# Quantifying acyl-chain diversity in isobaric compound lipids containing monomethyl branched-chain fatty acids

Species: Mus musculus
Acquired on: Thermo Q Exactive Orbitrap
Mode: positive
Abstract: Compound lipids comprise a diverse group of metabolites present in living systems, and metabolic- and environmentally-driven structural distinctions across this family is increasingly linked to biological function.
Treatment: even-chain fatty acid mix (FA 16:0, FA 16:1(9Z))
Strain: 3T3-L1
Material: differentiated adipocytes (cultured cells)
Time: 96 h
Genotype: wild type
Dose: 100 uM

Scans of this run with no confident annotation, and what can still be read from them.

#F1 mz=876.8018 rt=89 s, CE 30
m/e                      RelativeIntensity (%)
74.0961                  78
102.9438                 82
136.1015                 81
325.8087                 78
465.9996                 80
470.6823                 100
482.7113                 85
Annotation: Ion formula probably C55H106NO6+. A better scan would help confirm this. Some main peaks are unassigned, so the spectrum may be mixed.

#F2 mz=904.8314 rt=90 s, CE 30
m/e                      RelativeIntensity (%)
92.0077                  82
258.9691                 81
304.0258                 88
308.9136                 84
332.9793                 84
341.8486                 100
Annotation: Ion formula probably C57H110NO6+. Some main peaks are unassigned, so the spectrum may be mixed.

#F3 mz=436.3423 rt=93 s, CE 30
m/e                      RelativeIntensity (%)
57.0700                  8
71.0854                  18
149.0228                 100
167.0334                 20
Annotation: Likely formula C26H42O4 ([M+NH4]+, ion C26H46NO4+). Class: Benzene and substituted derivatives.
Assigned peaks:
57.0700 C4H9+
71.0854 C5H11+
149.0228 C8H5O3+
167.0334 C8H7O4+
Candidates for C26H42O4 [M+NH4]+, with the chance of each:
Dinonyl phthalate, CCCCCCCCCOC(=O)c1ccccc1C(=O)OCCCCCCCCC, p=0.11
Octyl decyl phthalate, CCCCCCCCCCOC(=O)c1ccccc1C(=O)OCCCCCCCC, p=0.05
1-O-heptyl 2-O-undecyl benzene-1,2-dicarboxylate, CCCCCCCCCCCOC(=O)c1ccccc1C(=O)OCCCCCCC, p=0.04
bis(2-ethylheptyl) benzene-1,2-dicarboxylate, CCCCCC(CC)COC(=O)c1ccccc1C(=O)OCC(CC)CCCCC, p=0.03
none of these, p=0.77

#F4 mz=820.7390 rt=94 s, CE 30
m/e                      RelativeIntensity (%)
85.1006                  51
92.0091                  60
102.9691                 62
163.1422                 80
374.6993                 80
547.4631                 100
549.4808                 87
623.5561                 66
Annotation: Ion formula probably C51H98NO6+. Some main peaks are unassigned, so the spectrum may be mixed.

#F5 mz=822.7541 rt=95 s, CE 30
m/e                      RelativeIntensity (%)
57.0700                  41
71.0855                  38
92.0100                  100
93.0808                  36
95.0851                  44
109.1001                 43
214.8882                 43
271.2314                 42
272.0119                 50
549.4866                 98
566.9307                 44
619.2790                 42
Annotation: Ion formula probably C51H100NO6+.
Assigned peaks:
57.0700 C4H9+
71.0855 C5H11+
95.0851 C7H11+
109.1001 C8H13+
549.4866 C35H65O4+

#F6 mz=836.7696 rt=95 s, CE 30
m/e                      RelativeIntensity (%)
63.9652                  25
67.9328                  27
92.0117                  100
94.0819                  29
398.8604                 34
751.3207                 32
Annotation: Ion formula probably C52H102NO6+. A better scan would help confirm this. Some main peaks are unassigned, so the spectrum may be mixed.

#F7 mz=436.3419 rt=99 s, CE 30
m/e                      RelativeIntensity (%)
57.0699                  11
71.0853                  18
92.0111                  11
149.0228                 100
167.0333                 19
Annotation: Likely formula C26H42O4 ([M+NH4]+, ion C26H46NO4+). Class: Benzene and substituted derivatives.
Assigned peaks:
57.0699 C4H9+
71.0853 C5H11+
149.0228 C8H5O3+
167.0333 C8H7O4+
Candidates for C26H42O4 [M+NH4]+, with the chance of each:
Dinonyl phthalate, CCCCCCCCCOC(=O)c1ccccc1C(=O)OCCCCCCCCC, p=0.11
Octyl decyl phthalate, CCCCCCCCCCOC(=O)c1ccccc1C(=O)OCCCCCCCC, p=0.05
1-O-heptyl 2-O-undecyl benzene-1,2-dicarboxylate, CCCCCCCCCCCOC(=O)c1ccccc1C(=O)OCCCCCCC, p=0.04
bis(2-ethylheptyl) benzene-1,2-dicarboxylate, CCCCCC(CC)COC(=O)c1ccccc1C(=O)OCC(CC)CCCCC, p=0.03
none of these, p=0.77

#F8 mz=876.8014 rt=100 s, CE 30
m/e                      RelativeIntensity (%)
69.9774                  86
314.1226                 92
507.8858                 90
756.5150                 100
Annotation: Ion formula probably C55H106NO6+. A better scan would help confirm this. Some main peaks are unassigned, so the spectrum may be mixed.

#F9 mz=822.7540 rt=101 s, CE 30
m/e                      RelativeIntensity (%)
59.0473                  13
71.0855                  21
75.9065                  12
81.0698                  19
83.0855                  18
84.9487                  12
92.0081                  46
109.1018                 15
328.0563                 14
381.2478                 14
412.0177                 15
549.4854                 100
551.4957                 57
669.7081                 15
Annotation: Ion formula probably C51H100NO6+. A better scan would help confirm this.

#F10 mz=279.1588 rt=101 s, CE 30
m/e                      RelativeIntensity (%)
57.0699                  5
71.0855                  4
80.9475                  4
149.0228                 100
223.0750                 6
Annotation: [M+H]+ of C16H22O4; best candidate, uncertain: MEHP, CCCCC(CC)COC(=O)c1ccccc1C(=O)O. Class: Benzene and substituted derivatives.
Assigned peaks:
57.0699 C4H9+
71.0855 C5H11+
149.0228 C8H5O3+ (loss of C8H18O)
Candidates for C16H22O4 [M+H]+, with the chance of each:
MEHP, CCCCC(CC)COC(=O)c1ccccc1C(=O)O, p=0.65
Octyl hydrogen phthalate, CCCCCCCCOC(=O)c1ccccc1C(=O)O, p=0.04
none of these, p=0.31

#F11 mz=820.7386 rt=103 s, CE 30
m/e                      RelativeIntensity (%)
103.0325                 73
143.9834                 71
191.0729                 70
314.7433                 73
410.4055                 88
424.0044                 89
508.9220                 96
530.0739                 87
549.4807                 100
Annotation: Ion formula probably C51H98NO6+. Some main peaks are unassigned, so the spectrum may be mixed.

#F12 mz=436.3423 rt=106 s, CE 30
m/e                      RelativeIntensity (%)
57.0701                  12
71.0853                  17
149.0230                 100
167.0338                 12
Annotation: Likely formula C26H42O4 ([M+NH4]+, ion C26H46NO4+). Class: Benzene and substituted derivatives.
Assigned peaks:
57.0701 C4H9+
71.0853 C5H11+
149.0230 C8H5O3+
167.0338 C8H7O4+
Candidates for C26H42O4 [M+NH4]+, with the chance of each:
Dinonyl phthalate, CCCCCCCCCOC(=O)c1ccccc1C(=O)OCCCCCCCCC, p=0.11
Octyl decyl phthalate, CCCCCCCCCCOC(=O)c1ccccc1C(=O)OCCCCCCCC, p=0.05
1-O-heptyl 2-O-undecyl benzene-1,2-dicarboxylate, CCCCCCCCCCCOC(=O)c1ccccc1C(=O)OCCCCCCC, p=0.04
bis(2-ethylheptyl) benzene-1,2-dicarboxylate, CCCCCC(CC)COC(=O)c1ccccc1C(=O)OCC(CC)CCCCC, p=0.03
none of these, p=0.77

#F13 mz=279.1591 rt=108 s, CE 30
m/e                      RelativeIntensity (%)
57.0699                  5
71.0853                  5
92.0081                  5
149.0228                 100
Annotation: [M+H]+ of C16H22O4; best candidate, uncertain: MEHP, CCCCC(CC)COC(=O)c1ccccc1C(=O)O. Class: Benzene and substituted derivatives.
Assigned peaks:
57.0699 C4H9+
71.0853 C5H11+
149.0228 C8H5O3+ (loss of C8H18O)
Candidates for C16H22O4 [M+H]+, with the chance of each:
MEHP, CCCCC(CC)COC(=O)c1ccccc1C(=O)O, p=0.65
Octyl hydrogen phthalate, CCCCCCCCOC(=O)c1ccccc1C(=O)O, p=0.04
none of these, p=0.31

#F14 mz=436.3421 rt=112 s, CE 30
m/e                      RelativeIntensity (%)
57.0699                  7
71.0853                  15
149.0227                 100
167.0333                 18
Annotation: Likely formula C26H42O4 ([M+NH4]+, ion C26H46NO4+). Class: Benzene and substituted derivatives.
Assigned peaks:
57.0699 C4H9+
71.0853 C5H11+
149.0227 C8H5O3+
167.0333 C8H7O4+
Candidates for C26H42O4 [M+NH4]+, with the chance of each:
Dinonyl phthalate, CCCCCCCCCOC(=O)c1ccccc1C(=O)OCCCCCCCCC, p=0.11
Octyl decyl phthalate, CCCCCCCCCCOC(=O)c1ccccc1C(=O)OCCCCCCCC, p=0.05
1-O-heptyl 2-O-undecyl benzene-1,2-dicarboxylate, CCCCCCCCCCCOC(=O)c1ccccc1C(=O)OCCCCCCC, p=0.04
bis(2-ethylheptyl) benzene-1,2-dicarboxylate, CCCCCC(CC)COC(=O)c1ccccc1C(=O)OCC(CC)CCCCC, p=0.03
none of these, p=0.77

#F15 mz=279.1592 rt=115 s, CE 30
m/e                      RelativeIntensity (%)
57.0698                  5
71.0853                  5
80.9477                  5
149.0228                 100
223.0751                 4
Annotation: [M+H]+ of C16H22O4; best candidate, uncertain: MEHP, CCCCC(CC)COC(=O)c1ccccc1C(=O)O. Class: Benzene and substituted derivatives.
Assigned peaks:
57.0698 C4H9+
71.0853 C5H11+
149.0228 C8H5O3+ (loss of C8H18O)
Candidates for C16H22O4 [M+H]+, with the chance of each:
MEHP, CCCCC(CC)COC(=O)c1ccccc1C(=O)O, p=0.65
Octyl hydrogen phthalate, CCCCCCCCOC(=O)c1ccccc1C(=O)O, p=0.04
none of these, p=0.31
